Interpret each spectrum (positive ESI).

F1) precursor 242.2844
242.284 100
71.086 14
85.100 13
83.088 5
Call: Ion formula C16H36N+; adduct and structure open. Retention 7.2 min.

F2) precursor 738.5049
304.264 100 C20H34NO+
306.280 85 C20H36NO+
305.267 27
307.283 21
184.074 17 C5H15NO4P+
479.373 13 C29H51O5+
335.258 7 C21H35O3+
337.278 7
480.375 4
599.507 4
688.453 3
Call: Ion C41H73NO8P+, likely [M+H]+ of C41H72NO8P; structure open. Confidence 0.79. Retention 7.9 min.
Possible structures for C41H72NO8P [M+H]+ (probability): CCC=CCC=CCC=CCCCCCCCC(=O)OCC(O)COP(=O)(O)OCCNC(=O)CCCCCCCC=CCC=CCCCCC (30%) | other (70%)

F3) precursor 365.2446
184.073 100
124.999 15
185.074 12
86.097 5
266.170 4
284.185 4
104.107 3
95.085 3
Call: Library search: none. Formula candidates: C18H38O5P+ (55% of fragment height). Retention 8.0 min.

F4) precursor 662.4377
184.073 100 C5H15NO4P+
662.440 19 precursor
185.073 7
622.025 6
523.397 4
Call: Likely the lipid PS O-28:2 (C34H64NO9P, [M+H]+). Confidence 0.74. Retention 8.1 min.

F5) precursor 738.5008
304.263 100 C20H34NO+
184.073 87
306.279 79 C20H36NO+
305.268 23
307.283 14
599.508 8
689.471 6
185.074 6
704.484 5
335.252 5
337.276 5
661.459 4
690.468 4
550.358 4
705.491 3
125.001 3
186.077 3
Call: Ion C39H74NNaO8P+, likely [M+Na]+ of C39H74NO8P; structure open. Class: Glycerophospholipids. A better scan would help confirm this. Confidence 0.83. Retention 8.4 min.

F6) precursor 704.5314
524.468 100 C32H62NO4+
542.478 41 C32H64NO5+
280.264 38 C18H34NO+
525.472 36
262.253 30 C18H32N+
298.275 22 C18H36NO2+
506.458 21 C32H60NO3+
543.481 14
263.239 9
244.227 8 C14H30NO2+
245.229 8
281.267 7
507.460 7
526.473 7
316.286 6 C18H38NO3+
286.237 5 C16H32NO3+
488.448 4
299.277 4
184.073 3
Call: Tentatively the lipid HexCer 32:1;O4 (C38H73NO10, [M+H]+). Confidence 0.67. Retention 9.2 min.

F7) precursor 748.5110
573.488 100 C37H65O4+
574.489 45
589.483 27 C37H65O5+
184.073 25 C5H15NO4P+
337.272 25
313.273 23 C19H37O3+
745.512 23
744.842 19
745.176 18
507.405 16 C31H55O5+
392.182 15 C17H31NO7P+
745.850 13
630.412 13 C33H61NO8P+
220.170 10 C14H22NO+
508.418 10
575.489 9 C33H67O7+
318.146 7 C14H25NO5P+
261.221 7 C18H29O+
590.492 6 C33H69NO5P+
317.248 6 C21H33O2+
314.281 6
239.235 6
Call: Ion C39H75NO10P+, likely [M+H]+ of C39H74NO10P; structure open. Confidence 0.76. Retention 9.5 min.

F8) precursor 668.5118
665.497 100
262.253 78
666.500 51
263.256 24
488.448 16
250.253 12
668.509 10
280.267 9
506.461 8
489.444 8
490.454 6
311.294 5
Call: Tentative composition C38H70NO8+. This ion alone may not settle the call. Retention 9.5 min.

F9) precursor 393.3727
109.100 100 C8H13+
159.115 17
149.022 13
145.100 8
67.054 7 C5H7+
173.131 7
107.088 7
81.069 6
105.070 5 C8H9+
110.104 5
144.095 5
133.100 5
147.116 5 C11H15+
Call: Tentative composition C26H49O2+. This ion alone may not settle the call. Confidence 0.83. Retention 9.8 min.

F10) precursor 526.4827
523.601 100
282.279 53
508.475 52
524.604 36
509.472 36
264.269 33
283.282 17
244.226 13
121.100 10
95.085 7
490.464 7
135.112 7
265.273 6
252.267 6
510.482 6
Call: Ion formula C32H64NO4+; adduct and structure open. A better scan would help confirm this. Some main peaks are unassigned, so the spectrum may be mixed. Retention 10.4 min.

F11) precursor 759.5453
184.073 100 C5H15NO4P+
438.288 7
467.309 6
409.267 6
457.234 6
496.331 4
525.347 4 C28H50N2O5P+
185.077 4
525.852 4
380.244 4
467.810 3
554.369 3
438.791 3
Call: Tentatively the lipid SM 39:8;O2 (C44H75N2O6P, [M+H]+). Confidence 0.56. Retention 10.6 min.

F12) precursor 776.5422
184.073 100 C5H15NO4P+
521.311 5
185.076 4
Call: Tentative composition C41H79NO10P+. Retention 11.2 min.

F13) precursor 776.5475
184.074 100 C5H15NO4P+
597.488 15 C39H65O4+
146.981 14 C3HNO6+•
721.480 10
409.266 4
496.322 4
467.307 4
185.080 4
438.289 3
575.501 3
598.486 3
496.830 3
Call: Tentative composition C41H79NO10P+. Retention 11.8 min.

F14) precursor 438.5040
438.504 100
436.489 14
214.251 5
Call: Tentative composition C30H64N+. Retention 11.8 min.

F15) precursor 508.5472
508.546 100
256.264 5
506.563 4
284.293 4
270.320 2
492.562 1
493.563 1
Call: Tentative composition C34H70NO+. A better scan would help confirm this. Retention 12.1 min.

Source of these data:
Source given for the study: food metagenome
Mass spectrometer: maXis
This injection: method: C18 reverse phase, positive ESI, maXis Impact HD; material: food; extract: ethanol-water
Project: GFOP - Food - Plate1-26;28
Tags: Food, Global FoodOmics, GFOP, Beverage
